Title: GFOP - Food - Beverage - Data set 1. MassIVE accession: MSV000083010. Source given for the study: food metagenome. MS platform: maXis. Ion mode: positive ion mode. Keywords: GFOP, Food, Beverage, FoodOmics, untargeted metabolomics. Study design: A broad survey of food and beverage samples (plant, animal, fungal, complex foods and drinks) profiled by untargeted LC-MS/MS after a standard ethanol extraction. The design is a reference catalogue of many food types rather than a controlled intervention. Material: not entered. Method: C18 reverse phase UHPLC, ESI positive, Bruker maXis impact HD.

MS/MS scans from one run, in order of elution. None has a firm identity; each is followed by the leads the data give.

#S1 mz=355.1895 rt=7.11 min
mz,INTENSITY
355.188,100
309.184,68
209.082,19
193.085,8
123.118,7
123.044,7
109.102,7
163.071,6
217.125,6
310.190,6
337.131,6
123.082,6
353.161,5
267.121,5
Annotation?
[M+Na]+ of C20H28O4; probably Carnosic acid, CC(C)c1cc2c(c(O)c1O)C1(C(=O)O)CCCC(C)(C)C1CC2 or a near isomer. Class: Prenol lipids. This ion alone may not settle the call. Confidence 0.76.
Peak assignments: 109.102 C8H13+; 123.082 C8H11O+; 123.118 C9H15+; 193.085 C9H14NaO3+; 217.125 C14H17O2+; 309.184 C19H26NaO2+; 355.188 precursor

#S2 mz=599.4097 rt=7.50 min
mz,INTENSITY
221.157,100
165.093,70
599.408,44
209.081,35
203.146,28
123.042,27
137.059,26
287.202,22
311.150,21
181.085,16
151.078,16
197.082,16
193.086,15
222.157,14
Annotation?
Best ion formula, uncertain: C40H55O4+. This scan alone may not settle the call. Confidence 0.60.
Peak assignments: 151.078 C9H11O2+; 165.093 C10H13O2+; 193.086 C11H13O3+; 197.082 C10H13O4+; 203.146 C14H19O+; 221.157 C14H21O2+; 287.202 C19H27O2+

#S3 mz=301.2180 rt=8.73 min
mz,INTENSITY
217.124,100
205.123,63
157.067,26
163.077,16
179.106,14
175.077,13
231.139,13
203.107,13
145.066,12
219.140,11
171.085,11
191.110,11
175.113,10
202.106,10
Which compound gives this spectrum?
Best ion formula, uncertain: C20H29O2+. Confidence 0.79.
Peak assignments: 145.066 C10H9O+; 157.067 C11H9O+; 163.077 C10H11O2+; 175.077 C11H11O2+; 175.113 C12H15O+; 179.106 C11H15O2+; 191.110 C12H15O2+; 203.107 C13H15O2+; 205.123 C13H17O2+; 217.124 C14H17O2+; 219.140 C14H19O2+; 231.139 C15H19O2+
Structure candidates for C20H28O2 [M+H]+, most likely first: Butyl-delta(9)-tetrahydrocannabinol, CCCCc1cc(O)c2c(c1)OC(C)(C)C1CCC(C)=CC21: 0.07; C=C(C)C1CCC2CC1c1c(O)cc(CCCCC)cc1O2: 0.05; something else: 0.88

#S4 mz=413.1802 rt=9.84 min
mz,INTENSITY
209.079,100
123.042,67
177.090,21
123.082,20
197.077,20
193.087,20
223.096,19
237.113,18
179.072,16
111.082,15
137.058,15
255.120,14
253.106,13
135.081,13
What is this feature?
Best ion formula, uncertain: C20H29O9+.

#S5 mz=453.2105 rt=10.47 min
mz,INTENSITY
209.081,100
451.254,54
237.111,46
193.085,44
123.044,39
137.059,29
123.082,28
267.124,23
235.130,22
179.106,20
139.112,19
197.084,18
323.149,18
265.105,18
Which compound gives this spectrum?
Likely formula C21H34O9 ([M+Na]+, ion C21H34NaO9+). Confidence 0.71.
Peak assignments: 123.082 C8H11O+; 179.106 C9H16NaO2+; 193.085 C9H14NaO3+; 197.084 C10H13O4+; 265.105 C12H18NaO5+

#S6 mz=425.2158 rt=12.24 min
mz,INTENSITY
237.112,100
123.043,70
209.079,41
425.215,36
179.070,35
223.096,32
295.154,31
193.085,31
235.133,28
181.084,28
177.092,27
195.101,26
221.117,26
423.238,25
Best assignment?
Likely formula C20H34O8 ([M+Na]+, ion C20H34NaO8+). Confidence 0.90.
Peak assignments: 181.084 C8H14NaO3+; 193.085 C9H14NaO3+; 425.215 precursor

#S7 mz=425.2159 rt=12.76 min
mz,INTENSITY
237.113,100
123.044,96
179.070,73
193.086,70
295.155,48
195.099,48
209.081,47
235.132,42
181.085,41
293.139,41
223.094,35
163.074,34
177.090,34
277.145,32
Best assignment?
Likely formula C20H34O8 ([M+Na]+, ion C20H34NaO8+). Confidence 0.89.
Peak assignments: 163.074 C8H12NaO2+; 177.090 C9H14NaO2+; 181.085 C8H14NaO3+; 195.099 C9H16NaO3+; 223.094 C10H16NaO4+; 235.132 C12H20NaO3+; 277.145 C14H22NaO4+; 293.139 C14H22NaO5+

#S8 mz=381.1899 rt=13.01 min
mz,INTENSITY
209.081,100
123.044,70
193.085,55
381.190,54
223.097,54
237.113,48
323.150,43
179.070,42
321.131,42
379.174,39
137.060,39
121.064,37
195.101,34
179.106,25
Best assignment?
Likely formula C18H30O7 ([M+Na]+, ion C18H30NaO7+). This scan alone may not settle the call. Confidence 0.78.
Peak assignments: 179.070 C8H12NaO3+; 193.085 C9H14NaO3+; 321.131 C15H22NaO6+; 381.190 precursor

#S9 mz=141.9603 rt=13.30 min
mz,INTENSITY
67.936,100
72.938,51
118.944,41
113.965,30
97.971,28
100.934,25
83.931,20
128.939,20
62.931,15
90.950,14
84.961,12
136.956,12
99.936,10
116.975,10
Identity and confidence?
Reads as inorganic or metal-containing ion. Confidence 0.80.
